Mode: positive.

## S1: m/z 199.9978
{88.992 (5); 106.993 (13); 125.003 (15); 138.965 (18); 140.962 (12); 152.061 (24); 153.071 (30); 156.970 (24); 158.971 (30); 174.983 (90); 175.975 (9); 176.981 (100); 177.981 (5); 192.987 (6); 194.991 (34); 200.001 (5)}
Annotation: Reads as inorganic or metal-containing ion. Confidence 0.80. Retention 5.3 min.

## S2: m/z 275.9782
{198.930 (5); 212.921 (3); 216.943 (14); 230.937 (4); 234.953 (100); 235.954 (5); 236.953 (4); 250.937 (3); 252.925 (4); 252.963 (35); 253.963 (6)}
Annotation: Reads as inorganic or metal-containing ion. Confidence 0.80. Retention 5.4 min.

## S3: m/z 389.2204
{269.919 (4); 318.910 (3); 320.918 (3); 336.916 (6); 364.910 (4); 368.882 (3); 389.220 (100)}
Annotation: Ion formula probably C23H30N2NaO2+. A better scan would help confirm this. Retention 5.4 min.

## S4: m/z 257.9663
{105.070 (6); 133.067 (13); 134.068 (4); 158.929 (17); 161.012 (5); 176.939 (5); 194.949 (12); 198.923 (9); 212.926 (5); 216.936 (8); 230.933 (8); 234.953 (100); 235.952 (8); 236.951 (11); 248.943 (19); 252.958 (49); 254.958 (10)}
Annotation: Reads as inorganic or metal-containing ion. Confidence 0.80. Retention 5.5 min.

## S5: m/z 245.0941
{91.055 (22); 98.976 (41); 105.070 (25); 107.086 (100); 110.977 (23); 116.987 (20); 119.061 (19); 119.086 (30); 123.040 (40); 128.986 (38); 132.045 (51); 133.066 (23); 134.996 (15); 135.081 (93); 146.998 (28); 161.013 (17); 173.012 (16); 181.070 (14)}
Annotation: Not annotated. Retention 5.7 min.

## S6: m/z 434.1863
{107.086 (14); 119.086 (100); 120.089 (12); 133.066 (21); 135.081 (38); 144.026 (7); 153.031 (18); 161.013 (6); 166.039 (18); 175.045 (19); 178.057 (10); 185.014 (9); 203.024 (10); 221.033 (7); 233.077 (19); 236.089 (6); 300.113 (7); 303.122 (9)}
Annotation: No confident match or formula. Retention 5.7 min.

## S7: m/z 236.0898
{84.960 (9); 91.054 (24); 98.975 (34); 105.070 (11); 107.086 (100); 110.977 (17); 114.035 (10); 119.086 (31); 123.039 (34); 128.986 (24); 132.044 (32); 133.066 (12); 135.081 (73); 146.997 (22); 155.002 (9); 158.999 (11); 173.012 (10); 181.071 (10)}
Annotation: Not annotated. Retention 5.8 min.

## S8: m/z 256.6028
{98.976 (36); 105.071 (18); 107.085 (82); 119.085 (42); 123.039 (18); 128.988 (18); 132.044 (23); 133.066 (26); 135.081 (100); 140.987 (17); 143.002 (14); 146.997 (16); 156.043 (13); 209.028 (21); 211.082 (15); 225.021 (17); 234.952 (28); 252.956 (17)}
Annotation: Unassigned. Retention 5.8 min.

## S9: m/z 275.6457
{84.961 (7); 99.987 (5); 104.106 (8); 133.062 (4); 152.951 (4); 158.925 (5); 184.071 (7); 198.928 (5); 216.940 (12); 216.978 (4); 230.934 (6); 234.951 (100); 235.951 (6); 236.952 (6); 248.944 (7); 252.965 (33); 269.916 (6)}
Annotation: Reads as inorganic or metal-containing ion. Confidence 0.80. Retention 6.0 min.

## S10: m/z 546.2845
{86.096 (4); 98.984 (3); 173.021 (5) <C3H10O6P+>; 184.074 (100) <C5H15NO4P+>; 185.078 (7); 269.226 (3); 361.275 (11) <C23H37O3+>; 385.277 (3); 485.205 (5); 505.234 (20); 506.240 (4)}
Annotation: C26H45NO9P+; most likely C26H44NO9P as [M+H]+. No structure assigned. Likely class: Glycerophospholipids. Confidence 0.89. Retention 6.2 min.

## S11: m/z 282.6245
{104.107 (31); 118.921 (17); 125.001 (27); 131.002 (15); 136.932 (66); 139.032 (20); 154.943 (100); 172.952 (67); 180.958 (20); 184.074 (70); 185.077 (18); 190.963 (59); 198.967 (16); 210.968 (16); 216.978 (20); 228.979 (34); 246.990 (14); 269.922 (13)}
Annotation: Reads as inorganic or metal-containing ion. Confidence 0.80. Retention 6.2 min.

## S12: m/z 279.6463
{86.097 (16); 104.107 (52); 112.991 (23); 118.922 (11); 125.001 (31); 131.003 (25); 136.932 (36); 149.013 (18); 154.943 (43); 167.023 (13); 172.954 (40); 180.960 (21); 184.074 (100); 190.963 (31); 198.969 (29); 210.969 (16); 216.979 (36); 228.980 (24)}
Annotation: Unassigned. Retention 6.2 min.

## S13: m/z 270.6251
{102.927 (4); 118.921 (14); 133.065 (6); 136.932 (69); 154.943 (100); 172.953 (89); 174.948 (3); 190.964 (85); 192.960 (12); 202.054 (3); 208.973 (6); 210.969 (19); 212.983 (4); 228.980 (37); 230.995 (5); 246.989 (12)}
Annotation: Reads as inorganic or metal-containing ion. Confidence 0.80. Retention 6.3 min.

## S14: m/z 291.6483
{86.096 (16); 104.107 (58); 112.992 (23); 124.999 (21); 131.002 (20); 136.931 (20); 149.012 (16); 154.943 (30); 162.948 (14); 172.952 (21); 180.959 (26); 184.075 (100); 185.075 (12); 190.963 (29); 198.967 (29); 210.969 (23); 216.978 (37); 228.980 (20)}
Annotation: No confident match or formula. Retention 6.3 min.

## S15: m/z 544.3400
{86.097 (5) <C5H12N+>; 104.107 (31) <C5H14NO+>; 125.000 (6) <C2H6O4P+>; 146.982 (4); 184.074 (100) <C5H15NO4P+>; 185.077 (7); 483.249 (26); 484.252 (6); 526.328 (4); 542.323 (5); 544.340 (23) <C28H51NO7P+ precursor>}
Annotation: Probably LPC 20:4, C28H50NO7P, as [M+H]+. Confidence 0.73. Retention 6.3 min.

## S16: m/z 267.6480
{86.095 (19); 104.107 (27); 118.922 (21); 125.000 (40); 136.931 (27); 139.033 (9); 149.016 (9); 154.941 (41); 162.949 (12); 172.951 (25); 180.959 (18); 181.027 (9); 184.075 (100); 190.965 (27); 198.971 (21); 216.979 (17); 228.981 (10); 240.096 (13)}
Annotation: Reads as inorganic or metal-containing ion. A better scan would help confirm this. Confidence 0.78. Retention 6.4 min.

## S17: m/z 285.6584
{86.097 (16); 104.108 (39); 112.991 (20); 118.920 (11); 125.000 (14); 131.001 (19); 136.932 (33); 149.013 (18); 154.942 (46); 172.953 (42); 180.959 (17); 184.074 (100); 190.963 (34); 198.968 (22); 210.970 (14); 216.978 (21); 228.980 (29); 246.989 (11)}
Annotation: Reads as inorganic or metal-containing ion. A better scan would help confirm this. Confidence 0.78. Retention 6.4 min.

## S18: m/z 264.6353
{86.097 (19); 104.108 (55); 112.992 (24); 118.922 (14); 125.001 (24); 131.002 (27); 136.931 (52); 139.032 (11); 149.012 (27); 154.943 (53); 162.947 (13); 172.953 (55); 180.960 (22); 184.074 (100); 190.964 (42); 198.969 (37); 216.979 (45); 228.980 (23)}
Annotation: Reads as inorganic or metal-containing ion. A better scan would help confirm this. Confidence 0.78. Retention 6.4 min.

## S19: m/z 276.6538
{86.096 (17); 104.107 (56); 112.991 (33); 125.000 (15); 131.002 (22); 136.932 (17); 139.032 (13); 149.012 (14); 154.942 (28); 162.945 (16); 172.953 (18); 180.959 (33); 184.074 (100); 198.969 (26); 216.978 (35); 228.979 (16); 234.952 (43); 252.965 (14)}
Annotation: No annotation. Retention 6.5 min.

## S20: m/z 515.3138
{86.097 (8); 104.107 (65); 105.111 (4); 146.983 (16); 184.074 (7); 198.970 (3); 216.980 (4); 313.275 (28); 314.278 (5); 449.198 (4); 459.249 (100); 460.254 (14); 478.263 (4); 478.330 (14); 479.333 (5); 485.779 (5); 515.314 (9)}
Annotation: Unknown. Retention 6.5 min.

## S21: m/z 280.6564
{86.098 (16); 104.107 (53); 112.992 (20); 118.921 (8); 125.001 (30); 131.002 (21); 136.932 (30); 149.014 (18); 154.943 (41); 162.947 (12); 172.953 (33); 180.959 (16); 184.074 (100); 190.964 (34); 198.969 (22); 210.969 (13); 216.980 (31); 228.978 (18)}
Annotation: Reads as inorganic or metal-containing ion. A better scan would help confirm this. Confidence 0.73. Retention 6.6 min.

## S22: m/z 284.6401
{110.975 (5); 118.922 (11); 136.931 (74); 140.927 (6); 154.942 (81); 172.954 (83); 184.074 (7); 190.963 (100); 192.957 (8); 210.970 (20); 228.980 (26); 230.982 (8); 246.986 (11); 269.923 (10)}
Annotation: Reads as inorganic or metal-containing ion. Confidence 0.80. Retention 6.7 min.

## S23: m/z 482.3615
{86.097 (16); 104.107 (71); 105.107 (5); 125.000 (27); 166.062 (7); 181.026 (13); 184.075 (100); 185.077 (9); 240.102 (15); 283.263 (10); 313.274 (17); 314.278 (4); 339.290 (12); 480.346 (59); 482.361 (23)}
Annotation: Probably LPC O-16:0, C24H52NO6P, as [M+H]+. Retention 6.7 min.

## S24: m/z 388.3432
{88.076 (8) <C4H10NO+>; 114.093 (7); 132.102 (79) <C6H14NO2+>; 133.107 (9); 150.112 (7) <C6H16NO3+>; 283.265 (100) <C18H35O2+>; 284.268 (21); 388.342 (24) <C22H46NO4+ precursor>}
Annotation: Likely 2-[bis(2-hydroxyethyl)amino]ethyl hexadecanoate, CCCCCCCCCCCCCCCC(=O)OCCN(CCO)CCO or a close isomer (C22H45NO4, [M+H]+). Likely class: Fatty Acyls. Confidence 0.71. Retention 6.8 min.
Structure candidates for C22H45NO4 [M+H]+, most likely first: 2-[bis(2-hydroxyethyl)amino]ethyl hexadecanoate, CCCCCCCCCCCCCCCC(=O)OCCN(CCO)CCO 71%; none of these 29%

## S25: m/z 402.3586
{85.029 (11) <C4H5O2+>; 283.264 (100) <C18H35O2+>; 284.268 (19); 400.343 (7); 402.358 (7) <C23H48NO4+ precursor>}
Annotation: Tentatively 2-hexadecanoyloxyethyl-bis(2-hydroxyethyl)-methylazanium, CCCCCCCCCCCCCCCC(=O)OCC[N+](C)(CCO)CCO or a related isomer (C23H48NO4, [M]+). Confidence 0.70. Retention 6.9 min.
Structure candidates, most likely first: 2-hexadecanoyloxyethyl-bis(2-hydroxyethyl)-methylazanium, CCCCCCCCCCCCCCCC(=O)OCC[N+](C)(CCO)CCO as [M]+ 70%; 2-[2-[2-(methylamino)ethoxy]ethoxy]ethyl hexadecanoate, CCCCCCCCCCCCCCCC(=O)OCCOCCOCCNC as [M+H]+ 3%; none of these 27%

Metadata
Sample origin: Mus musculus
Mass spectrometer: impact
Preparation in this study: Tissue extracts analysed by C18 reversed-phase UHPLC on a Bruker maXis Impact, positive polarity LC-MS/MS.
Run details: material: uterus; method: C18 RP-UHPLC positive maXis Impact; treatment: GBS colonization
MassIVE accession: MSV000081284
